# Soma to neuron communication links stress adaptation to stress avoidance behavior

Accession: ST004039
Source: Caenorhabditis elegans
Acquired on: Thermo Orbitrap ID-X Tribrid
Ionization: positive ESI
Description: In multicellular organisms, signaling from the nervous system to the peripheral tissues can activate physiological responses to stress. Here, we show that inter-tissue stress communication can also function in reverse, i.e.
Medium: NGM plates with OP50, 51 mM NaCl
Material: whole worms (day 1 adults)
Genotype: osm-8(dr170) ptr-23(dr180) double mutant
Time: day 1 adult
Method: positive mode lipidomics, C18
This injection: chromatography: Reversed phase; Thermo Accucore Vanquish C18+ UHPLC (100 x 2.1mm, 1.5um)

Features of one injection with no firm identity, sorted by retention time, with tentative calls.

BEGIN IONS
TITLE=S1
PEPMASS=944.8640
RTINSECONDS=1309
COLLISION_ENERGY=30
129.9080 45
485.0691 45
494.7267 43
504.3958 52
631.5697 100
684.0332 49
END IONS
Best ion formula, uncertain: C60H114NO6+. The spectrum may be mixed.

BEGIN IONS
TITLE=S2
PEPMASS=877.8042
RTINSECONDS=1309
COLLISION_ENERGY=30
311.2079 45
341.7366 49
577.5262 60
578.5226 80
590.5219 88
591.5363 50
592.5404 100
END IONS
Best ion formula, uncertain: C55H106NO6+. What was isolated is the M+1 isotope of that ion.

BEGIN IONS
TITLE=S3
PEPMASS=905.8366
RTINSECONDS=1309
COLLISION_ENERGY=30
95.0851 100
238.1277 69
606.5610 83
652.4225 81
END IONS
Composition C57H110NO6+; not identified further. Class: Glycerolipids. What was isolated is the M+1 isotope of that ion. The spectrum may be mixed.

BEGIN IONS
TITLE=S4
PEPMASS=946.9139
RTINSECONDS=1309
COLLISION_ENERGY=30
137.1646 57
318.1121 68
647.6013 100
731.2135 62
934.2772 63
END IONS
Best ion formula, uncertain: C61H120NO5+. This scan alone may not settle the call. Much of the strong signal is not assigned to this ion. The spectrum may be mixed.

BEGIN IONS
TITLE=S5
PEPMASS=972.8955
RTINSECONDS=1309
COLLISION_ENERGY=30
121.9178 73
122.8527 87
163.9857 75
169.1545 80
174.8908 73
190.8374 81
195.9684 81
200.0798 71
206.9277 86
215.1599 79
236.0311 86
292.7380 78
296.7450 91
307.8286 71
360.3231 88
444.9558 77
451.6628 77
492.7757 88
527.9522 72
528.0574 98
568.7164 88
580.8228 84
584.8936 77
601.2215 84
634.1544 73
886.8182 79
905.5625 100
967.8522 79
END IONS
Best ion formula, uncertain: C62H118NO6+. Much of the strong signal is not assigned to this ion.

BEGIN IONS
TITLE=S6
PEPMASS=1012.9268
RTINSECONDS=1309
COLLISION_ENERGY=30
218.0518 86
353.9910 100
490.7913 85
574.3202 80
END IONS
Best ion formula, uncertain: C65H122NO6+. This scan alone may not settle the call. Much of the strong signal is not assigned to this ion.

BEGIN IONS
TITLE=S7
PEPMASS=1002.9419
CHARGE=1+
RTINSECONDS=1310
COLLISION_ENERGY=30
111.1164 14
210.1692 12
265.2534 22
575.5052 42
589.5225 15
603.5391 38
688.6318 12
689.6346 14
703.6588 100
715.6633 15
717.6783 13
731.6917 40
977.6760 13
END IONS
Best ion formula, uncertain: C64H124NO6+. This scan alone may not settle the call.

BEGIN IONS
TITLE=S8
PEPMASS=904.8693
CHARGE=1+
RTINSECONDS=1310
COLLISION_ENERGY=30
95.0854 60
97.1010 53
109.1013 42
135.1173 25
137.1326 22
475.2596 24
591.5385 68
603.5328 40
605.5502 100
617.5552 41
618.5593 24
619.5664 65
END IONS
Best ion formula, uncertain: C58H114NO5+.
Fragment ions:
619.5664 C40H75O4+
605.5502 C39H73O4+
137.1326 C10H17+
135.1173 C10H15+
109.1013 C8H13+
97.1010 C7H13+
95.0854 C7H11+

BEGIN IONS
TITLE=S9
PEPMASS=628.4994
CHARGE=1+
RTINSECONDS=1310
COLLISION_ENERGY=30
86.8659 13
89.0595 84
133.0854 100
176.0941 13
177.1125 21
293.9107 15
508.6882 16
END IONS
[M+NH4]+ of C32H66O10; a weak lead is CCCCCCCCCCCCCCOCCOCCOCCOCCOCCOCCOCCOCCOCCO or something close to it. Class: Organooxygen compounds.
Fragment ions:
177.1125 C8H17O4+
133.0854 C6H13O3+
89.0595 C4H9O2+
Structure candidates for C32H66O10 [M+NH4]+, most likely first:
CCCCCCCCCCCCCCOCCOCCOCCOCCOCCOCCOCCOCCOCCO 0.63
other 0.37

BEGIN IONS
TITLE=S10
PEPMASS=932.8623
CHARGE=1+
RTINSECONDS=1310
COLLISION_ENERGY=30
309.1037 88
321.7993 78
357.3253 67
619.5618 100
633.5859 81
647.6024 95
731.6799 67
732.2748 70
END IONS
Best ion formula, uncertain: C59H114NO6+.

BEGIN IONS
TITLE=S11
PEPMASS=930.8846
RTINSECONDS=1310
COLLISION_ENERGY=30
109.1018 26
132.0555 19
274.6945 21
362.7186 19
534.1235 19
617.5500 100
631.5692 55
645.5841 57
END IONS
Best ion formula, uncertain: C60H116NO5+. This scan alone may not settle the call. The spectrum may be mixed.

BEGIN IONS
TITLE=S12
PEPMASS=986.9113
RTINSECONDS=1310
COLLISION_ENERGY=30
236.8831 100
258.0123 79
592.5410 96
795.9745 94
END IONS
Best ion formula, uncertain: C63H120NO6+. This scan alone may not settle the call. Much of the strong signal is not assigned to this ion.

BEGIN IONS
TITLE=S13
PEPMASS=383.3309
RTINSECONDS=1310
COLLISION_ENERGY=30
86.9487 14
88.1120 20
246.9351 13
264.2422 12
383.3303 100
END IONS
Best ion formula, uncertain: C27H43O+. This scan alone may not settle the call.

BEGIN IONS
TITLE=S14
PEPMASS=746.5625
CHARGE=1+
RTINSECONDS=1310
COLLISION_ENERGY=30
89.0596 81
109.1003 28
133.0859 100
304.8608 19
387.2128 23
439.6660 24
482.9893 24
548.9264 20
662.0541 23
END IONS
Best ion formula, uncertain: C37H80NO13+.
Fragment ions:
133.0859 C6H13O3+
109.1003 C8H13+
89.0596 C4H9O2+

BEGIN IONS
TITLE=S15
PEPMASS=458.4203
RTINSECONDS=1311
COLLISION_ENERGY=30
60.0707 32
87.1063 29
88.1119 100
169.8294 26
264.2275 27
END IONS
Best ion formula, uncertain: C27H56NO4+. This scan alone may not settle the call.

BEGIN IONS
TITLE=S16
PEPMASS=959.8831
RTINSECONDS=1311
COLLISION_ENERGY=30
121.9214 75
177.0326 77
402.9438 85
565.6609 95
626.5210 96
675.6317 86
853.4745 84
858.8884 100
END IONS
Best ion formula, uncertain: C61H116NO6+. What was isolated is the M+1 isotope of that ion.

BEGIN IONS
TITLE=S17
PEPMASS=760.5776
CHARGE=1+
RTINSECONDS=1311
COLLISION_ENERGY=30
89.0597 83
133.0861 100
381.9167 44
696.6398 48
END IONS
Likely formula C38H78O13 ([M+NH4]+, ion C38H82NO13+).
Fragment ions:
133.0861 C6H13O3+
89.0597 C4H9O2+
Structure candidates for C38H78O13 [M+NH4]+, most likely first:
CCCCCCCCCCCCCCOCCOCCOCCOCCOCCOCCOCCOCCOCCOCCOCCOCCO 0.18
CCCCCCCCOCCOCCOCCOCCOCCOCCOCCOCCOCCOCCOCCOCCOCCCCCC 0.04
CCCCCCCOCCOCCOCCOCCOCCOCCOCCOCCOCCOCCOCCOCCOCCCCCCC 0.04
other 0.74

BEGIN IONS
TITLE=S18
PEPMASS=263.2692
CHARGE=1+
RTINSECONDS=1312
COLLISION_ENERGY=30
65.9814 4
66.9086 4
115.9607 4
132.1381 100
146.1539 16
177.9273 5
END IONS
Best ion formula, uncertain: C14H35N2O2+. This scan alone may not settle the call.
Fragment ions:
146.1539 C8H20NO+ (loss of C6H15NO)
132.1381 C7H18NO+ (loss of C7H17NO)

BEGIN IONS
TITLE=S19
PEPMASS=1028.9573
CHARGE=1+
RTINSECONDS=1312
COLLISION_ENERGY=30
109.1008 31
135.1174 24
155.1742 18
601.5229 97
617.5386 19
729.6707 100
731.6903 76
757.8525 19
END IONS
Composition C66H126NO6+; not identified further.
